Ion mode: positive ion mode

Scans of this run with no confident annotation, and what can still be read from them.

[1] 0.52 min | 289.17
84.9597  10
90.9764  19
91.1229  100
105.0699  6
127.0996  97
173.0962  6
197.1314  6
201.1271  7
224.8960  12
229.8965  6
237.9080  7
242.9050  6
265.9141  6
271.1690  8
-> Low-mass fragments fit 105.0699 C8H9+.

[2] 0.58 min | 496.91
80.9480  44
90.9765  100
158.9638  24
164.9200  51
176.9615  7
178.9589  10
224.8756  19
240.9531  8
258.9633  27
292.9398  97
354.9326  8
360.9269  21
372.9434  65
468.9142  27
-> Likely inorganic or metal-containing ion.

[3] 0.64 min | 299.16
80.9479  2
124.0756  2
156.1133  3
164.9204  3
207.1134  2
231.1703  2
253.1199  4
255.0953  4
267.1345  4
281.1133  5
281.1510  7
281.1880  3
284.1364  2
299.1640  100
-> Low-mass fragments fit 156.1133 C7H14N3O+, 124.0756 C7H10NO+.

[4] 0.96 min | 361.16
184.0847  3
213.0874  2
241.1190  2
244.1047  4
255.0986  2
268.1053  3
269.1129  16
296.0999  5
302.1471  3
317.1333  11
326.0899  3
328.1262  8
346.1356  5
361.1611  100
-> No confident match or formula.

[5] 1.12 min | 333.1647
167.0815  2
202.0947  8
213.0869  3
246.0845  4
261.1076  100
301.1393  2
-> No confident match or formula.

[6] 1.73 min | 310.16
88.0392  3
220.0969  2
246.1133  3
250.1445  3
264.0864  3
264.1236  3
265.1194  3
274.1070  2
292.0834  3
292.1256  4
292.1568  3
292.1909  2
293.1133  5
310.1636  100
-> Low-mass fragments fit 88.0392 C3H6NO2+.

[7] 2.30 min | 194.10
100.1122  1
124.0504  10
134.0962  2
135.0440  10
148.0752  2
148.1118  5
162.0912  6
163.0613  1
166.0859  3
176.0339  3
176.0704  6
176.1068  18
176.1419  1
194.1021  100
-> Low-mass fragments fit 148.1118 C10H14N+, 134.0962 C9H12N+.

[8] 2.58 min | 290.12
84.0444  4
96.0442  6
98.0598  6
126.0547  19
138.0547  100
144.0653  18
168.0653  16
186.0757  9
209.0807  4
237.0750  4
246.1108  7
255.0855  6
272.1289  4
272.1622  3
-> Low-mass fragments fit 138.0547 C7H8NO2+, 126.0547 C6H8NO2+, 98.0598 C5H8NO+, 96.0442 C5H6NO+.

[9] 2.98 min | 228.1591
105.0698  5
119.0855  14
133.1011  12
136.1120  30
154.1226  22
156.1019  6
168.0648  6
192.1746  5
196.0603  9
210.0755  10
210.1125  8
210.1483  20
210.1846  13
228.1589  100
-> Low-mass fragments fit 156.1019 C8H14NO2+, 154.1226 C9H16NO+, 136.1120 C9H14N+.

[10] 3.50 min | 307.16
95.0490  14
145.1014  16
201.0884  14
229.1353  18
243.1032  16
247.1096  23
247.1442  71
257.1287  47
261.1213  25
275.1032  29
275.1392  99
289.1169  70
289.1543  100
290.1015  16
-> Low-mass fragments fit 95.0490 C6H7O+.

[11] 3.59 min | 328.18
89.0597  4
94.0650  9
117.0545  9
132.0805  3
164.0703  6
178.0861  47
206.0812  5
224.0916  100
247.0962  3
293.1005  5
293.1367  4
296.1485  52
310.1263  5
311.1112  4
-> Low-mass fragments fit 117.0545 C5H9O3+, 94.0650 C6H8N+.

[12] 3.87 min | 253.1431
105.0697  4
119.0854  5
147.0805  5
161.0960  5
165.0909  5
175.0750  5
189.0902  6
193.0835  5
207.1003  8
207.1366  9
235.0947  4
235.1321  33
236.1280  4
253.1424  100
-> Low-mass fragments fit 119.0854 C9H11+, 105.0697 C8H9+.

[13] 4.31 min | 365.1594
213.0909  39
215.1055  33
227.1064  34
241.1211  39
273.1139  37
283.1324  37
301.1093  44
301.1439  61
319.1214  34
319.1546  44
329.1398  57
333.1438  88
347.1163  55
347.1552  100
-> Unassigned.

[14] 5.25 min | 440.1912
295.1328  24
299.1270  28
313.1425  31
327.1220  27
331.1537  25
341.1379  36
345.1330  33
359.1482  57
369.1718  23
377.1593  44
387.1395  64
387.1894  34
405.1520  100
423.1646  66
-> Unassigned.

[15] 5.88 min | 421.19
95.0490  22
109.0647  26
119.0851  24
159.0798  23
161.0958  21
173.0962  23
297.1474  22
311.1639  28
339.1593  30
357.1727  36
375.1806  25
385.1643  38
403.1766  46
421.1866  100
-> Probably not a sample metabolite as such: calcium adduct ion, CaC18H36NO5Cl+.

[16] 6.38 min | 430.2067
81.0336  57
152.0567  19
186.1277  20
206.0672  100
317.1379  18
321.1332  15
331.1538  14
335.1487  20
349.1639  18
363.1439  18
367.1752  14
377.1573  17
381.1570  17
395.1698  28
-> Low-mass fragments fit 81.0336 C5H5O+.

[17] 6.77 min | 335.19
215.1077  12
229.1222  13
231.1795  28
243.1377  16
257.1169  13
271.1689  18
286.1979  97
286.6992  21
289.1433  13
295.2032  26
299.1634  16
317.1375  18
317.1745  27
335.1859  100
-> Unknown.

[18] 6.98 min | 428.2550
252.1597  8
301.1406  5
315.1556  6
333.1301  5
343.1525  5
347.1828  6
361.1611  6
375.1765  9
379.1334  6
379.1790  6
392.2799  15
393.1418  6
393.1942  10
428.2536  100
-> Unknown.

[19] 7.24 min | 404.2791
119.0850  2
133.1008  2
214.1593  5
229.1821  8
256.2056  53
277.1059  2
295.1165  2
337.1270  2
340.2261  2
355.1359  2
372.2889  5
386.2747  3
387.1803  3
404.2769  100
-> Not annotated.

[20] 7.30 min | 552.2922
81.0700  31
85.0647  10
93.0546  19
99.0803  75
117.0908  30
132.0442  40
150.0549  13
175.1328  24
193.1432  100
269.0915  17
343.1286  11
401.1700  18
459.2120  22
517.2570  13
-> Low-mass fragments fit 117.0908 C6H13O2+, 99.0803 C6H11O+, 93.0546 C3H9O3+, 85.0647 C5H9O+, 81.0700 C6H9+.

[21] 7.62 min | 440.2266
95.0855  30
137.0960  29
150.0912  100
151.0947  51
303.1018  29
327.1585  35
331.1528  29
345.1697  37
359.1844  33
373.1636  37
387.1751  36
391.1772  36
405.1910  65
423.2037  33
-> Low-mass fragments fit 150.0912 C9H12NO+, 137.0960 C9H13O+, 95.0855 C7H11+.

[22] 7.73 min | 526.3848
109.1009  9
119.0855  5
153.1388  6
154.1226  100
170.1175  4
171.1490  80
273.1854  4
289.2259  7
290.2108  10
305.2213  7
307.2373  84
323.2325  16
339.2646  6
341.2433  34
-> Low-mass fragments fit 171.1490 C9H19N2O+, 154.1226 C9H16NO+, 153.1388 C9H17N2+, 109.1009 C8H13+.

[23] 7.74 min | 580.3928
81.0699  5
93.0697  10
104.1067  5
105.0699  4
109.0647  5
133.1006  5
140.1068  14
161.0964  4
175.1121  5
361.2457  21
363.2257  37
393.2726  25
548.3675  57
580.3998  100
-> Low-mass fragments fit 140.1068 C8H14NO+, 109.0647 C7H9O+, 105.0699 C8H9+, 104.1067 C5H14NO+, 93.0697 C7H9+, 81.0699 C6H9+.

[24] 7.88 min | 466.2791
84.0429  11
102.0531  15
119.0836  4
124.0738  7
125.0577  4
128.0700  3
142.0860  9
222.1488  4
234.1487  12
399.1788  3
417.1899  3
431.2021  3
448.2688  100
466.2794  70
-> Low-mass fragments fit 142.0860 C7H12NO2+.

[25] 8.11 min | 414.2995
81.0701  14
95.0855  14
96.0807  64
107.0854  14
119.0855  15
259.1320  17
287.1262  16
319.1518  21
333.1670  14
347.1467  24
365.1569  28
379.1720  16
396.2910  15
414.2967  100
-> Low-mass fragments fit 119.0855 C9H11+, 107.0854 C8H11+, 96.0807 C6H10N+, 95.0855 C7H11+, 81.0701 C6H9+.

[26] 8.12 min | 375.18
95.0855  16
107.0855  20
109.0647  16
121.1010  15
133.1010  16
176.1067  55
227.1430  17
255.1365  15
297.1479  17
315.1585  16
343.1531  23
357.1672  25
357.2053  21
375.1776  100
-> Low-mass fragments fit 121.1010 C9H13+, 109.0647 C7H9O+, 107.0855 C8H11+, 95.0855 C7H11+.

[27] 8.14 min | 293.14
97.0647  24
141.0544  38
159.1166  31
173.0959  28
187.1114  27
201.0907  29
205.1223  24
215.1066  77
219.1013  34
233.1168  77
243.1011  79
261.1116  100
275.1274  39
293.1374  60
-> Low-mass fragments fit 159.1166 C12H15+, 141.0544 C7H9O3+, 97.0647 C6H9O+.

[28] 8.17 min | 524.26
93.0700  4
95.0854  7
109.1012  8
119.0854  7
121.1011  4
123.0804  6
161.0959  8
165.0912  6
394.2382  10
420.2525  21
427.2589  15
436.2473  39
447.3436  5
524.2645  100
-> Low-mass fragments fit 165.0912 C10H13O2+, 123.0804 C8H11O+, 121.1011 C9H13+, 119.0854 C9H11+, 109.1012 C8H13+, 95.0854 C7H11+, 93.0700 C7H9+.

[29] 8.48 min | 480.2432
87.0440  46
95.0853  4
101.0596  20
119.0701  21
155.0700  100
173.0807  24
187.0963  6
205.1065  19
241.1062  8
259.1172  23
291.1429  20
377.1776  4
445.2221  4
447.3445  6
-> Low-mass fragments fit 173.0807 C8H13O4+, 155.0700 C8H11O3+, 119.0701 C5H11O3+, 101.0596 C5H9O2+, 87.0440 C4H7O2+.
